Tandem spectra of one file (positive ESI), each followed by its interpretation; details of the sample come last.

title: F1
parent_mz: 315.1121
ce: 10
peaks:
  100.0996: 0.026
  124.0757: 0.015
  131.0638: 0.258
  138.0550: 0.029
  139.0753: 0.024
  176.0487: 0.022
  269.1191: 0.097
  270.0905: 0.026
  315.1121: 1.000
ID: Ion C12H19N4O4S+, likely [M+H]+ of C12H18N4O4S; structure open. Likely class: Furans. A better scan would help confirm this.
Chance of each structure for C12H18N4O4S [M+H]+: CNC(=O)c1ccc(CSCCNC(=C[N+](=O)[O-])NC)o1 (in silico) 18%; something else 82%
Peak formulas, by exact mass: m/z 124.0757 C7H10NO+; m/z 131.0638 C5H11N2S+; m/z 138.0550 C7H8NO2+; m/z 139.0753 C8H11O2+; m/z 176.0487 C5H10N3O2S+; m/z 270.0905 C11H16N3O3S+ loss of CH3NO; m/z 315.1121 C12H19N4O4S+ precursor

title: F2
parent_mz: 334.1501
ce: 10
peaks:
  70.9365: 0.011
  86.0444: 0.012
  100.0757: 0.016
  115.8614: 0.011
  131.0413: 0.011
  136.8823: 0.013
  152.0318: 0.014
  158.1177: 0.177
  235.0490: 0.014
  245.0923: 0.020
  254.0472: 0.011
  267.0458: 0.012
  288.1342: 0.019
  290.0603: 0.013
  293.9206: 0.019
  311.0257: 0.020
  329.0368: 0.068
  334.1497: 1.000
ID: Ion C14H24NO8+, likely [M+H]+ of C14H23NO8; structure open. A better scan would help confirm this.
Peak formulas, by exact mass: m/z 100.0757 C5H10NO+; m/z 158.1177 C8H16NO2+; m/z 334.1497 C14H24NO8+ precursor

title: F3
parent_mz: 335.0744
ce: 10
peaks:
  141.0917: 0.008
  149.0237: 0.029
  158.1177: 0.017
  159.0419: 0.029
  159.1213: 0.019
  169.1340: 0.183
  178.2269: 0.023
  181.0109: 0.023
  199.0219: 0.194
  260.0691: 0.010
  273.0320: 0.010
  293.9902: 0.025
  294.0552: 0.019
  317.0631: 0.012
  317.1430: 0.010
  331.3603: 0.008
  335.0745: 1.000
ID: Losses from the precursor: C6H8O6 to 159.0419. Small ions: 158.1177 C8H16NO2+.

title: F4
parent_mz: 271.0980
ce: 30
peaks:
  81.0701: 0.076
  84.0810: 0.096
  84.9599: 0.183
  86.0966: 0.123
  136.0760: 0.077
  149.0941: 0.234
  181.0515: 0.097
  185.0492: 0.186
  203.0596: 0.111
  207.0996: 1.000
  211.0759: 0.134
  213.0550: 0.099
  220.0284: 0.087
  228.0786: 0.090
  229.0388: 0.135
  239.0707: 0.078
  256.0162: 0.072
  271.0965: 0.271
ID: Losses from the precursor: C2H4O2 to 211.0759. Small ions: 86.0966 C5H12N+, 84.0810 C5H10N+, 81.0701 C6H9+.

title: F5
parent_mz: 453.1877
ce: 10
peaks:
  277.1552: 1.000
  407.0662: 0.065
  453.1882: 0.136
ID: Formula candidates: C22H33N2O4S2+ (47% of fragment height). Losses from the precursor: C6H8O6 to 277.1552.

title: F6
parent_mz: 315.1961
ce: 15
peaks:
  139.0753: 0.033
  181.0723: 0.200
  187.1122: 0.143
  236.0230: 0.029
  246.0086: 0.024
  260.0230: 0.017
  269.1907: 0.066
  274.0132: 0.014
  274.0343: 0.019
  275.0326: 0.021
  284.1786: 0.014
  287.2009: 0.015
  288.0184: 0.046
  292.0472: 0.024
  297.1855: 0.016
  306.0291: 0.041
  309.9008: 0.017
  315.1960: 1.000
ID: Ion C20H27O3+, likely [M+H]+ of C20H26O3; structure open.

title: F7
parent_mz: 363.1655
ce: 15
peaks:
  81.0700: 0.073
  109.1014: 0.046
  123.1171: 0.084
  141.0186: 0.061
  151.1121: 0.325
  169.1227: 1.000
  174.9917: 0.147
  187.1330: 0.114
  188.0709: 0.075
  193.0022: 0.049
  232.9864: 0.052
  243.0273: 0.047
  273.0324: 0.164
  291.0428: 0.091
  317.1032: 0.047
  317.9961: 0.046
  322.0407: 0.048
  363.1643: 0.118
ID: Best ion formula, uncertain: C16H27O9+.
Peak formulas, by exact mass: m/z 81.0700 C6H9+; m/z 109.1014 C8H13+; m/z 123.1171 C9H15+; m/z 141.0186 C6H5O4+; m/z 151.1121 C10H15O+; m/z 169.1227 C10H17O2+; m/z 187.1330 C10H19O3+; m/z 363.1643 C16H27O9+ precursor

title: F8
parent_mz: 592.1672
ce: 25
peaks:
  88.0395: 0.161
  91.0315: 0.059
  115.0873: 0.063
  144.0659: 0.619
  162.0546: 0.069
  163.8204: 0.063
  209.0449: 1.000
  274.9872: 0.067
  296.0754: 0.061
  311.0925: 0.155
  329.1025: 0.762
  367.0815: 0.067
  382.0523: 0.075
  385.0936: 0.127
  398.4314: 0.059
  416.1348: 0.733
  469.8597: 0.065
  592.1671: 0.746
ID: Best ion formula, uncertain: C27H30NO14+.
Peak formulas, by exact mass: m/z 88.0395 C3H6NO2+; m/z 144.0659 C6H10NO3+; m/z 162.0546 C9H8NO2+; m/z 209.0449 C10H9O5+; m/z 311.0925 C18H15O5+; m/z 329.1025 C18H17O6+; m/z 367.0815 C20H15O7+; m/z 416.1348 C21H22NO8+; m/z 592.1671 C27H30NO14+ precursor

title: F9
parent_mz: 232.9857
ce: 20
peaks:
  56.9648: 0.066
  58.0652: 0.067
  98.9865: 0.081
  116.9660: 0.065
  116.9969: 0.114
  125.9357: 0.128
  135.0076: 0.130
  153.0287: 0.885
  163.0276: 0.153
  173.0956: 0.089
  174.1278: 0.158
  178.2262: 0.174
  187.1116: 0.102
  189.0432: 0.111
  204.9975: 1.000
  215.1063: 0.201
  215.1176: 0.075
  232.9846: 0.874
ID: Losses from the precursor: SO3 to 153.0287, H3PO4 to 135.0076.

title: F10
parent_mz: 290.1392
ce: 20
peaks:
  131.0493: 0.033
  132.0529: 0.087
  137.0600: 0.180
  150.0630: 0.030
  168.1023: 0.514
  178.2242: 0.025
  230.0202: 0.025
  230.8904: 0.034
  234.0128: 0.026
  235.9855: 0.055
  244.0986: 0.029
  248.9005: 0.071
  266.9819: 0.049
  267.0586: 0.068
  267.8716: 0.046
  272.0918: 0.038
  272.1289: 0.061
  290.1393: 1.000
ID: Tentatively Benzoylecgonine, CN1C2CCC1C(C(=O)O)C(OC(=O)c1ccccc1)C2 (C16H19NO4, [M+H]+).
Chance of each structure for C16H19NO4 [M+H]+: Benzoylecgonine, CN1C2CCC1C(C(=O)O)C(OC(=O)c1ccccc1)C2 56%; Norcocaine, COC(=O)C1C2CCC(CC1OC(=O)c1ccccc1)N2 10%; something else 34%
Peak formulas, by exact mass: m/z 131.0493 C9H7O+; m/z 137.0600 C8H9O2+; m/z 168.1023 C9H14NO2+; m/z 272.1289 C16H18NO3+ loss of H2O; m/z 290.1393 C16H20NO4+ precursor

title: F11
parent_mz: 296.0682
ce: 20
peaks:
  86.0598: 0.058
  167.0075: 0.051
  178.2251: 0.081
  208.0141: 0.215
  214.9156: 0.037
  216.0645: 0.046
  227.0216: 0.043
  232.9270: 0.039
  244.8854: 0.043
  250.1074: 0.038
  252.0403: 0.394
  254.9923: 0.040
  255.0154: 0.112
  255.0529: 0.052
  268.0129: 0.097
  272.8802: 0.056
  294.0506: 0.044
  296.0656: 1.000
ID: Small ions: 86.0598 C4H8NO+.

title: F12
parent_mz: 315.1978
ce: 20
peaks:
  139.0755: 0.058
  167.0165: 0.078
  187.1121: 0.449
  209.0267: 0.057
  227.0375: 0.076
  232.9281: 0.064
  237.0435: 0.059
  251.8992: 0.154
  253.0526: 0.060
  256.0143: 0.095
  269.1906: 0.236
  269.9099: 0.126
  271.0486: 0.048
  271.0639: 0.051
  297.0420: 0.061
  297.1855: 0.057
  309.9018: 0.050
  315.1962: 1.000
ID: Small ions: 139.0755 C8H11O2+.

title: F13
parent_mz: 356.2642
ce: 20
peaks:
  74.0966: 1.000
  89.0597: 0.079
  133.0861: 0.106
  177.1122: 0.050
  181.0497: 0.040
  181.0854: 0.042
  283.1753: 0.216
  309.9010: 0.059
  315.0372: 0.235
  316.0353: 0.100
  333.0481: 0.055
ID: Best ion formula, uncertain: C16H38NO7+.
Peak formulas, by exact mass: m/z 89.0597 C4H9O2+; m/z 133.0861 C6H13O3+; m/z 177.1122 C8H17O4+; m/z 181.0854 C10H13O3+; m/z 283.1753 C12H27O7+ loss of C4H11N

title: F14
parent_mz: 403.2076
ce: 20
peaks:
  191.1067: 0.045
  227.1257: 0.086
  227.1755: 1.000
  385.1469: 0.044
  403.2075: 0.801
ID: Formula candidates: C18H31N2O8+ (53% of fragment height). Losses from the precursor: C6H8O6 to 227.1755.

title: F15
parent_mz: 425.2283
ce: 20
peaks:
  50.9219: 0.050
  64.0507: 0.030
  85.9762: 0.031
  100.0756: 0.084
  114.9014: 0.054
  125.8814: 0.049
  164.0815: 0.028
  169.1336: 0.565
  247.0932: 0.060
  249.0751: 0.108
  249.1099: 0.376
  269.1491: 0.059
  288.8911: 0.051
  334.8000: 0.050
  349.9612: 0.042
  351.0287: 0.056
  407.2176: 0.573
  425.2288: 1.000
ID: Losses from the precursor: H2O to 407.2176. Small ions: 169.1336 C9H17N2O+, 100.0756 C5H10NO+.

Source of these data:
Source given for the study: Homo sapiens
Data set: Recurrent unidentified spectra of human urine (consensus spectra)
